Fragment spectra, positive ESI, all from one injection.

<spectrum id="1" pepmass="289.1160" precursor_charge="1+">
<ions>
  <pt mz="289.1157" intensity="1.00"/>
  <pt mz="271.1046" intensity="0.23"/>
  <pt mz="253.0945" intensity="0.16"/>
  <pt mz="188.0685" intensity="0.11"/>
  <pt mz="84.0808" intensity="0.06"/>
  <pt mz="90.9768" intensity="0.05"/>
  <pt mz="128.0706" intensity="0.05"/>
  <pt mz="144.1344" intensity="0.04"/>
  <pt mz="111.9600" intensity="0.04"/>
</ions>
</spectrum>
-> Best ion formula, uncertain: C13H18N2NaO4+. This ion alone may not settle the call. Observed at 0.5 min.
Assigned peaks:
289.1157 = C13H18N2NaO4+ precursor
271.1046 = C13H16N2NaO3+ (loss of H2O)
188.0685 = C9H11NNaO2+ (loss of C4H7NO2)
128.0706 = C6H10NO2+ (loss of C7H8NNaO2)
84.0808 = C5H10N+

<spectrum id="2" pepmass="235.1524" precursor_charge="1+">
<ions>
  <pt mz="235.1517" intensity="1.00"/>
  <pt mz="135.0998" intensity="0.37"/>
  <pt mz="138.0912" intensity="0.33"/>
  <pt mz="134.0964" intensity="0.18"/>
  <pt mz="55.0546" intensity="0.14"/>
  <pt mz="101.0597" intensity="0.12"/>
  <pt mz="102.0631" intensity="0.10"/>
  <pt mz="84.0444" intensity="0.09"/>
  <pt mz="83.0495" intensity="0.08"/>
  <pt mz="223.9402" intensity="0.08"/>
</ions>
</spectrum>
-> The ion is C14H20NO2+. The selected precursor is its M+1 isotope peak. Observed at 2.3 min.

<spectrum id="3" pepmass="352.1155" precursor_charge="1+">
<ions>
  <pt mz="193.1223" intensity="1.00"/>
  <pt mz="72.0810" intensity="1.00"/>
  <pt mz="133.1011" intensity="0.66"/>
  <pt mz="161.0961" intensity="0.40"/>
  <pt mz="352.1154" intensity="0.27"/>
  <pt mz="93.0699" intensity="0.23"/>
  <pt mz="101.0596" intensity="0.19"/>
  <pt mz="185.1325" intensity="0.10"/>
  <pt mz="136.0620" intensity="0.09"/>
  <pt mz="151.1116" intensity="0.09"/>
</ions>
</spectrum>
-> Small ions: 151.1116 C10H15O+, 136.0620 C5H6N5+, 133.1011 C10H13+, 101.0596 C5H9O2+, 93.0699 C7H9+, 72.0810 C4H10N+. Ranked ion formulas (unconfirmed): C18H19NNaO5+ 0.11. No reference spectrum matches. Observed at 2.9 min.

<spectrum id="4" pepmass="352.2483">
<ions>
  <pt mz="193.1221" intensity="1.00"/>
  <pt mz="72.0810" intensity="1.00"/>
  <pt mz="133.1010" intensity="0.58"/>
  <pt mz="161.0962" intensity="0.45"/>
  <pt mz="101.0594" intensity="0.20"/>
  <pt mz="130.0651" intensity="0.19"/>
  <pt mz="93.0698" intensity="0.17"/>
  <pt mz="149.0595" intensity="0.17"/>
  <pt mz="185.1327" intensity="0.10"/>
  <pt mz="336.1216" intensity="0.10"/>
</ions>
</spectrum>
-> Best ion formula, uncertain: C20H34NO4+. Observed at 3.0 min.
Assigned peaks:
193.1221 = C12H17O2+ (loss of C8H17NO2)
185.1327 = C14H17+ (loss of C6H17NO4)
161.0962 = C11H13O+ (loss of C9H21NO3)
149.0595 = C9H9O2+
133.1010 = C10H13+
130.0651 = C9H8N+
101.0594 = C5H9O2+
93.0698 = C7H9+
72.0810 = C4H10N+

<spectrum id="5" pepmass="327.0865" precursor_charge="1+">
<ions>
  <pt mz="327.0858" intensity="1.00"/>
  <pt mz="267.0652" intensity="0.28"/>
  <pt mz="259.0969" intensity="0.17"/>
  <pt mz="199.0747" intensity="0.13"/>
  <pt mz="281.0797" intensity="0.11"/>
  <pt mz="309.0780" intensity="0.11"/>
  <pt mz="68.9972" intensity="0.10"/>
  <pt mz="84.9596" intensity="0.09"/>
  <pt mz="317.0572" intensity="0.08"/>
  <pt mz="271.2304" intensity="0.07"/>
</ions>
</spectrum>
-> Best ion formula, uncertain: C18H15O6+. Observed at 3.2 min.
Assigned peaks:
327.0858 = C18H15O6+ precursor
281.0797 = C17H13O4+ (loss of CH2O2)
267.0652 = C16H11O4+ (loss of C2H4O2)
199.0747 = C13H11O2+ (loss of C5H4O4)
68.9972 = C3HO2+

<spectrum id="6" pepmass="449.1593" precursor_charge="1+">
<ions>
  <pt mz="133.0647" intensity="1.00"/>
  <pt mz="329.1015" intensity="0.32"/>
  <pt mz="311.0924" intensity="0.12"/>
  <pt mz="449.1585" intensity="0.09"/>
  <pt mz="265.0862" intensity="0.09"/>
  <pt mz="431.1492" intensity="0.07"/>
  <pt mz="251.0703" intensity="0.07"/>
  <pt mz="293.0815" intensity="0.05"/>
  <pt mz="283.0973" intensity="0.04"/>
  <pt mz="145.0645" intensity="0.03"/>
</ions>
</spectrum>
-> Best ion formula, uncertain: C26H25O7+. This ion alone may not settle the call. Observed at 3.3 min.
Assigned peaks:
449.1585 = C26H25O7+ precursor
431.1492 = C26H23O6+ (loss of H2O)
329.1015 = C18H17O6+ (loss of C8H8O)
293.0815 = C18H13O4+ (loss of C8H12O3)
265.0862 = C17H13O3+ (loss of C9H12O4)
251.0703 = C16H11O3+ (loss of C10H14O4)
133.0647 = C9H9O+

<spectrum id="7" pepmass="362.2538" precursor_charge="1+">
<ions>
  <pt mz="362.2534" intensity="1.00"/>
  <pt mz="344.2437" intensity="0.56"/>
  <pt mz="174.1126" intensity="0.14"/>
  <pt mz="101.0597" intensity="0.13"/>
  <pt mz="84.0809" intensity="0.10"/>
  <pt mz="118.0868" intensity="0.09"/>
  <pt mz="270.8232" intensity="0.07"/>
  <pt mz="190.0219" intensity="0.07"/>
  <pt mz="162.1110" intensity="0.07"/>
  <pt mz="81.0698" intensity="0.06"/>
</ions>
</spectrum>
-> Best ion formula, uncertain: C18H36NO6+. Observed at 3.3 min.
Assigned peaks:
362.2534 = C18H36NO6+ precursor
344.2437 = C18H34NO5+ (loss of H2O)
174.1126 = C8H16NO3+ (loss of C10H20O3)
118.0868 = C5H12NO2+
101.0597 = C5H9O2+
84.0809 = C5H10N+
81.0698 = C6H9+
Structure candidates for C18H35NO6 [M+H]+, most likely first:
Broussonetine F, O=C(CCCCO)CCCCCCCC(O)C1NC(CO)C(O)C1O, p=38%
Broussonetine E, O=C(CCCO)CCCCCCCCC(O)C1NC(CO)C(O)C1O, p=5%
none of these, p=57%

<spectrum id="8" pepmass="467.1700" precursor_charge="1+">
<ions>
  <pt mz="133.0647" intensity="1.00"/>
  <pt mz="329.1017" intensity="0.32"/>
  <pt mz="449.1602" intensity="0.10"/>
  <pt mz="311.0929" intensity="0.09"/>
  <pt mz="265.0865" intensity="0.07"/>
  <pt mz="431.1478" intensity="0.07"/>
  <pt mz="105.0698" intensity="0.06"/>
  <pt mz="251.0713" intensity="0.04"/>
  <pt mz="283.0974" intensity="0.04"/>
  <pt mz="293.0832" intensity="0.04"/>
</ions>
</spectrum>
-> Best ion formula, uncertain: C26H27O8+. This ion alone may not settle the call. Observed at 3.3 min.
Assigned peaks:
449.1602 = C26H25O7+ (loss of H2O)
431.1478 = C26H23O6+ (loss of 2 H2O)
329.1017 = C18H17O6+ (loss of C8H10O2)
265.0865 = C17H13O3+
133.0647 = C9H9O+
105.0698 = C8H9+

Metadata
Source given for the study: environmental samples
Acquired on: Q Exactive
Sample: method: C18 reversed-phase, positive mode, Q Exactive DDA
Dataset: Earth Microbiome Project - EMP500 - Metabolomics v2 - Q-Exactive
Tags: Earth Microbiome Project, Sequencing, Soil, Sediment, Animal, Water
